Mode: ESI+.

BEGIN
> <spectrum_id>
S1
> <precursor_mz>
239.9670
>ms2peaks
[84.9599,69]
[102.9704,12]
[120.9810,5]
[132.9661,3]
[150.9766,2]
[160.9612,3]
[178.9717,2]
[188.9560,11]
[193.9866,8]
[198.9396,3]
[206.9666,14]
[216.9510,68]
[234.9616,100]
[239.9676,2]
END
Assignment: Likely inorganic or metal-containing ion. RT 0.6 min.

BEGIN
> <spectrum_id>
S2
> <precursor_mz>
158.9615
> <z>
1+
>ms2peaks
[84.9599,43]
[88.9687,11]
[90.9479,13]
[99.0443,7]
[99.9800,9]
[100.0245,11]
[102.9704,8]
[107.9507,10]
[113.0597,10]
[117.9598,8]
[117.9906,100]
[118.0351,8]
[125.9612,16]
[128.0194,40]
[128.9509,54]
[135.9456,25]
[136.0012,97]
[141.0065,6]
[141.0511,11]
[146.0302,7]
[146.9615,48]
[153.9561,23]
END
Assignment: Likely inorganic or metal-containing ion. RT 0.5 min.

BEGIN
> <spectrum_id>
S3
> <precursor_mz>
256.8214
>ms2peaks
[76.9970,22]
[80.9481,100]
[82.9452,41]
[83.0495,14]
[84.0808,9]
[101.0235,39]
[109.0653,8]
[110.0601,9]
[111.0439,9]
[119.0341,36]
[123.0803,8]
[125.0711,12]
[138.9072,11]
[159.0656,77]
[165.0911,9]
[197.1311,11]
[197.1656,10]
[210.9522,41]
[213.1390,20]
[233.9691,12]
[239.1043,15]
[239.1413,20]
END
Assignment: Likely inorganic or metal-containing ion. A better scan would help confirm this. RT 0.7 min.

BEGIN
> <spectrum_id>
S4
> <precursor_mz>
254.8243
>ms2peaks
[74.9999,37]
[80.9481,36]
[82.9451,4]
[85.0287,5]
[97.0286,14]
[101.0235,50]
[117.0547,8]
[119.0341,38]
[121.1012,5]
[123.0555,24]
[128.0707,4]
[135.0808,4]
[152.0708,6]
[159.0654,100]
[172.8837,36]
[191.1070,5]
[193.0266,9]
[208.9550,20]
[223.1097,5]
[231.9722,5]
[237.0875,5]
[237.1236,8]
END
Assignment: Likely inorganic or metal-containing ion. A better scan would help confirm this. RT 0.7 min.

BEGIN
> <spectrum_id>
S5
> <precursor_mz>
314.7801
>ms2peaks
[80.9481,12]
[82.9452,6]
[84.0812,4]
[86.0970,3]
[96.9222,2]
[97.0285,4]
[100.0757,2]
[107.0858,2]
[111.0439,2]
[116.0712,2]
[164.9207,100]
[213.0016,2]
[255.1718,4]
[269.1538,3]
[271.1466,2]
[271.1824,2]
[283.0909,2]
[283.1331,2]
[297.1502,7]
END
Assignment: Likely inorganic or metal-containing ion. RT 0.7 min.

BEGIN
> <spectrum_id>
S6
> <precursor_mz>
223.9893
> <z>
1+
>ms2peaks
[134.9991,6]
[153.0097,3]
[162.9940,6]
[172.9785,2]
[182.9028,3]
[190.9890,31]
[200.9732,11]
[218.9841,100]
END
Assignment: Likely metal adduct ion. RT 0.6 min.

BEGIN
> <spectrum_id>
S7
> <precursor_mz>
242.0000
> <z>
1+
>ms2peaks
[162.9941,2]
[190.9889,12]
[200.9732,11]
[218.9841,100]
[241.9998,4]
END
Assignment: Likely inorganic or metal-containing ion. RT 0.6 min.

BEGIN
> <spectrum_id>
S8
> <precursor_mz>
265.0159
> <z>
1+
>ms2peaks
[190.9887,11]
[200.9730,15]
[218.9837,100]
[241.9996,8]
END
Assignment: Likely metal adduct ion. RT 0.6 min.

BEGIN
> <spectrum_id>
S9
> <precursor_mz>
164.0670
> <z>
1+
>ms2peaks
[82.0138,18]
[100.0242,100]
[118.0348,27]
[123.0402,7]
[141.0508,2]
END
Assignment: Reads as magnesium adduct ion (MgC6H10N3O+). RT 0.6 min.

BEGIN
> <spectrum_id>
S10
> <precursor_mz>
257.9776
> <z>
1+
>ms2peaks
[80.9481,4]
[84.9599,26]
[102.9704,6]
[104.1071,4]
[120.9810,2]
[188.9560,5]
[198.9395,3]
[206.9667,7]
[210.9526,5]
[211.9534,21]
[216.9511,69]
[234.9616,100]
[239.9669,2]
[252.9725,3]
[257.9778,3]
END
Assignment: Likely inorganic or metal-containing ion. RT 0.6 min.

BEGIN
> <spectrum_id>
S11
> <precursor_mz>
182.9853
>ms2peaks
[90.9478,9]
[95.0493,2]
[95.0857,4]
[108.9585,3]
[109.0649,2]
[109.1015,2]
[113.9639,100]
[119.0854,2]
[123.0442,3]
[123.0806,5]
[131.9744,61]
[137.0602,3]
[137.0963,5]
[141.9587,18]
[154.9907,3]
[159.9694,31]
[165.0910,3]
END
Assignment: Reads as iron adduct ion (FeC5H7N2O2+). A better scan would help confirm this. RT 0.5 min.

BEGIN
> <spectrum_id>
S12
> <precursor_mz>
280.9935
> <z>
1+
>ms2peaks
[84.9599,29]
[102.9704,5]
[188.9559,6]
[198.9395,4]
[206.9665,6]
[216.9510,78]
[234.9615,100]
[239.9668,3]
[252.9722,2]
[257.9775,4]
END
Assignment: Likely inorganic or metal-containing ion. RT 0.6 min.

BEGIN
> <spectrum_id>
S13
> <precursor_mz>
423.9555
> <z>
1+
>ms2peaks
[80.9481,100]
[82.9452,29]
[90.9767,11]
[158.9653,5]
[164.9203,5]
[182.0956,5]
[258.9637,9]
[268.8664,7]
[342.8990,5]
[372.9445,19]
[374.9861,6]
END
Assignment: Likely inorganic or metal-containing ion. RT 0.6 min.

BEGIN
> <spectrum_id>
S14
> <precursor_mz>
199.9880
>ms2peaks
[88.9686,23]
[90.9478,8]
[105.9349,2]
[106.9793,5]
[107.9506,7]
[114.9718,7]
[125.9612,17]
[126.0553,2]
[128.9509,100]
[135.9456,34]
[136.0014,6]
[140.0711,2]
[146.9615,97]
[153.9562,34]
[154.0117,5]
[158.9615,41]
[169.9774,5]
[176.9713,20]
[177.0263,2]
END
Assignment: Likely inorganic or metal-containing ion. RT 0.6 min.

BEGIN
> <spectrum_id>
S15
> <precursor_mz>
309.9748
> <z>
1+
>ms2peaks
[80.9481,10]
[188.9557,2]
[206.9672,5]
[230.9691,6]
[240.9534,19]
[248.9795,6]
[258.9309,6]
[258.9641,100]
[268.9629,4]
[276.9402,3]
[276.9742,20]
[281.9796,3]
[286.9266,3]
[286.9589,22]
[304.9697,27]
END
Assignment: Likely inorganic or metal-containing ion. RT 0.6 min.

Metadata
Source given for the study: environmental samples
Acquired on: Q Exactive
Preparation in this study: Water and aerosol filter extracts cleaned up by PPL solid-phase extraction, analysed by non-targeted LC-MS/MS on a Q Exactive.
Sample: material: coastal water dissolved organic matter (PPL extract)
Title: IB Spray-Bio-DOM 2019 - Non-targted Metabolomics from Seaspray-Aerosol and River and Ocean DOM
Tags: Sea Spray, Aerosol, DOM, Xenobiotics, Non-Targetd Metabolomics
